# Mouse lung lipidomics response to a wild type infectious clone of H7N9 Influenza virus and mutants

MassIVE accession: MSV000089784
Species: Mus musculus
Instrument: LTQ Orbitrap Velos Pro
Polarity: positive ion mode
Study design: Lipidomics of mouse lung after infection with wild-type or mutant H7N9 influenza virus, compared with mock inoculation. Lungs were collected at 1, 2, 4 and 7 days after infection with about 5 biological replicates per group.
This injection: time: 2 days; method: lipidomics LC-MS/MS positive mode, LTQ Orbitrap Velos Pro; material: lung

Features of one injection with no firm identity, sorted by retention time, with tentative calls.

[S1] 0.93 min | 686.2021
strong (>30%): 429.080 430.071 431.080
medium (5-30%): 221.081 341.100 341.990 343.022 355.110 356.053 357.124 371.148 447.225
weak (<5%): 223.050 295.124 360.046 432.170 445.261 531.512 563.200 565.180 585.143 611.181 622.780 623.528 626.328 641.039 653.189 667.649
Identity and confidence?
Candidate ion formulas, none certain: C31H37NNaO15+ (score 0.11, explains 90%).

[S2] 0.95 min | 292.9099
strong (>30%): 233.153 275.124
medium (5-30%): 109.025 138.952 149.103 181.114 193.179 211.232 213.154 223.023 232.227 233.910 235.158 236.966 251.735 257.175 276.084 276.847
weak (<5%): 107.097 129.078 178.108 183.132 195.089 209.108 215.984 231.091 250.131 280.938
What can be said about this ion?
Reads as inorganic or metal-containing ion. A better scan would help confirm this. Confidence 0.78.

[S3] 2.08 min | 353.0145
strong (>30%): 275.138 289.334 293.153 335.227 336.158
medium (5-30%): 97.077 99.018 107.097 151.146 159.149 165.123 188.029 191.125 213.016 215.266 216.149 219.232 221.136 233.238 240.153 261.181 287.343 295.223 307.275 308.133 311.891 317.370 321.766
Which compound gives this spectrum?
Low-mass fragments fit 97.077 C5H9N2+.

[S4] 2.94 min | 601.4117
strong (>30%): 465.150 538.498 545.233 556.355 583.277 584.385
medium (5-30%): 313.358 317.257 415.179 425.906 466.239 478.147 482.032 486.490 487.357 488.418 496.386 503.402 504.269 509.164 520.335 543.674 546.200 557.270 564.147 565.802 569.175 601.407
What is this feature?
Losses from the precursor: NH3 to 584.385, C2H7N to 556.355.

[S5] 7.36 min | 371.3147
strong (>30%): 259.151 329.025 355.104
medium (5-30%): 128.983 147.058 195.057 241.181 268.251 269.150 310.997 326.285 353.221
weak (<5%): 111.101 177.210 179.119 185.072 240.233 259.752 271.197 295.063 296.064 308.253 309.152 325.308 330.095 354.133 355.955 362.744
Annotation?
Ion formula probably C22H43O4+. Much of the strong signal is not assigned to this ion.

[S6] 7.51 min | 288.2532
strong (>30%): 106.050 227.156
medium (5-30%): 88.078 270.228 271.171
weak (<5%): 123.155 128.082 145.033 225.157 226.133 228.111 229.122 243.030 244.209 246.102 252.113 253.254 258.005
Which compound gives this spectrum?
Likely formula C16H33NO3 ([M+H]+, ion C16H34NO3+). Likely class: Fatty Acyls. Confidence 0.80.
Peak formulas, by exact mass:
  106.050 C3H8NO3+

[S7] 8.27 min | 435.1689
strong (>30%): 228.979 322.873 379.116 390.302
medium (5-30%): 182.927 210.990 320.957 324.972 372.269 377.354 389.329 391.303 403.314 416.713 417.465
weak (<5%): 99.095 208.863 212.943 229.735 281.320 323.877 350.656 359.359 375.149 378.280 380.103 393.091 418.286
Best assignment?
Ion formula probably C19H33O7P2+. A better scan would help confirm this. Much of the strong signal is not assigned to this ion.

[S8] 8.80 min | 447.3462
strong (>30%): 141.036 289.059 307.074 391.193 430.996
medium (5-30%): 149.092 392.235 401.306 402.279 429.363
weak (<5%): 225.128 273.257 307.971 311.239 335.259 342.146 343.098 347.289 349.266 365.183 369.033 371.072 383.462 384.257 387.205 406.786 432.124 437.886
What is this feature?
Ion formula probably C28H47O4+. Much of the strong signal is not assigned to this ion.

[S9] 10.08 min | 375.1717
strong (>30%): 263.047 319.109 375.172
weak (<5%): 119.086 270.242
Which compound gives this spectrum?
Ion formula probably C21H28O4P+. Confidence 0.58.
Peak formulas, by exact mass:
  263.047 C13H12O4P+
  319.109 C17H20O4P+ (C4H8 lost)
  375.172 precursor

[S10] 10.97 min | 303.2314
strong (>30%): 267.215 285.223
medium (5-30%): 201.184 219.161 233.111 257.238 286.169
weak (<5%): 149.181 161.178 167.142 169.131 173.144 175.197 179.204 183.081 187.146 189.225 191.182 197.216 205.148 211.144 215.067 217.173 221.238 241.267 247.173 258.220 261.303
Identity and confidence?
Composition C20H31O2+; not identified further.

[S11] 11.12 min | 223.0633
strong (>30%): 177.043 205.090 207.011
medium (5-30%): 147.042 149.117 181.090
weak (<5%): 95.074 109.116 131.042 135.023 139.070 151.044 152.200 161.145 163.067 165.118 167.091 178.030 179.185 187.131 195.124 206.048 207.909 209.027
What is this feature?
Reads as siloxane background ion. A better scan would help confirm this. Confidence 0.93.

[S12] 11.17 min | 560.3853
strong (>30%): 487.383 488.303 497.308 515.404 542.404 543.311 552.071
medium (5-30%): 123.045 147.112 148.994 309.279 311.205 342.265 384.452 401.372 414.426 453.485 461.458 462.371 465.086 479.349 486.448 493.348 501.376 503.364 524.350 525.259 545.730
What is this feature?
Low-mass fragments fit 147.112 C6H15N2O2+, 123.045 C7H7O2+.

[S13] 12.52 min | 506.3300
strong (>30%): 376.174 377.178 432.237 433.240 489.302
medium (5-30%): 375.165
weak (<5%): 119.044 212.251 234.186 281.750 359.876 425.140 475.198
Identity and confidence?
Unknown.

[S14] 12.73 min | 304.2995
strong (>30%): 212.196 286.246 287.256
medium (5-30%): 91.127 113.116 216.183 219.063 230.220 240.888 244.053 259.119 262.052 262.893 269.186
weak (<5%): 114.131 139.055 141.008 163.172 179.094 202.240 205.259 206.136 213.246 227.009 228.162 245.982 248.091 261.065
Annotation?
Composition C21H38N+; not identified further. A better scan would help confirm this.

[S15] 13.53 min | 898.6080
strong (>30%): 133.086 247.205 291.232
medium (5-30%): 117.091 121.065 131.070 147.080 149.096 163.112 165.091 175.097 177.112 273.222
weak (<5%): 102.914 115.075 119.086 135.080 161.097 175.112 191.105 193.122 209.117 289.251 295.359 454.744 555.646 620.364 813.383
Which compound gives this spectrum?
[M+NH4]+ of C45H84O16; a weak lead is CCCCCCCCCc1ccc(OCCOCCOCCOCCOCCOCCOCCOCCOCCOCCOCCOCCOCCOCCOCCO)cc1 or something close to it. Confidence 0.52.
Ranked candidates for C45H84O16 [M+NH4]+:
  CCCCCCCCCc1ccc(OCCOCCOCCOCCOCCOCCOCCOCCOCCOCCOCCOCCOCCOCCOCCO)cc1, p=17%
  CCCCCC(C)(CC)c1ccc(OCCOCCOCCOCCOCCOCCOCCOCCOCCOCCOCCOCCOCCOCCOCCO)cc1, p=4%
  other, p=79%
Peak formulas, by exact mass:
  117.091 C6H13O2+
  121.065 C8H9O+
  131.070 C6H11O3+
  133.086 C6H13O3+
  147.080 C10H11O+
  149.096 C10H13O+
  163.112 C11H15O+
  165.091 C10H13O2+
  175.097 C8H15O4+
  177.112 C8H17O4+
  193.122 C12H17O2+
  209.117 C12H17O3+
  247.205 C17H27O+
  291.232 C19H31O2+

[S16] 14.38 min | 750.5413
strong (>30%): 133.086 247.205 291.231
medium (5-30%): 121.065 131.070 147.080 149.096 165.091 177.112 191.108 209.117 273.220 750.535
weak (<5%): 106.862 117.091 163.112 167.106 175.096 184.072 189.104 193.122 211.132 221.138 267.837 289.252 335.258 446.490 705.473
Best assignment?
Candidate ion formulas, none certain: C43H77NO7P+ (score 0.81, explains 100%). The first would be C43H76NO7P as [M+H]+. Assuming C43H77NO7P+: fragments: 291.231 C19H31O2+, 273.220 C19H29O+, 247.205 C17H27O+, 209.117 C12H17O3+, 175.096 C8H15O4+, 165.091 C10H13O2+, 163.112 C11H15O+, 149.096 C10H13O+, 147.080 C10H11O+, 131.070 C6H11O3+, 121.065 C8H9O+.

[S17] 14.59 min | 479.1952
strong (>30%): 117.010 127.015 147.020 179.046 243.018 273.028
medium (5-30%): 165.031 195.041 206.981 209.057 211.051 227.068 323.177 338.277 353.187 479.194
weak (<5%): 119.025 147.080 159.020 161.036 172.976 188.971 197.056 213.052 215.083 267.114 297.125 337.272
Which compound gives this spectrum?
Likely formula C21H36O8P2 ([M+H]+, ion C21H37O8P2+). Confidence 0.81.
Ranked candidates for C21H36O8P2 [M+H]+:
  COP(=O)(OC)OCC1(CO)COP(Oc2ccc(C(C)(C)C)cc2C(C)(C)C)OC1 (in silico), p=13%
  other, p=87%
Peak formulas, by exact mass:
  127.015 C2H8O4P+
  147.020 C5H8O3P+
  159.020 C6H8O3P+
  165.031 C5H10O4P+
  179.046 C6H12O4P+
  195.041 C6H12O5P+
  206.981 C2H9O7P2+
  209.057 C7H14O5P+
  211.051 C10H12O3P+
  243.018 C6H13O6P2+
  273.028 C7H15O7P2+
  323.177 C18H28O3P+
  353.187 C19H30O4P+
  479.194 precursor

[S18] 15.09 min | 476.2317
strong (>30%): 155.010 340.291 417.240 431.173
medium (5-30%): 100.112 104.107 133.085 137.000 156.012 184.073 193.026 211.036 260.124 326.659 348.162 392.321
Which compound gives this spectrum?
Candidate ion formulas, none certain: C22H40NO6P2+ (score 0.21, explains 85%). Losses from the precursor: C2H7N to 431.173. Low-mass fragments fit 104.107 C5H14NO+, 100.112 C6H14N+.

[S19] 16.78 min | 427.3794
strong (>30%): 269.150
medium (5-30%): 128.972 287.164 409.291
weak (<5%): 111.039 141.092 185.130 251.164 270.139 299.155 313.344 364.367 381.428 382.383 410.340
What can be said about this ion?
Composition C26H51O4+; not identified further. A better scan would help confirm this. Much of the strong signal is not assigned to this ion.
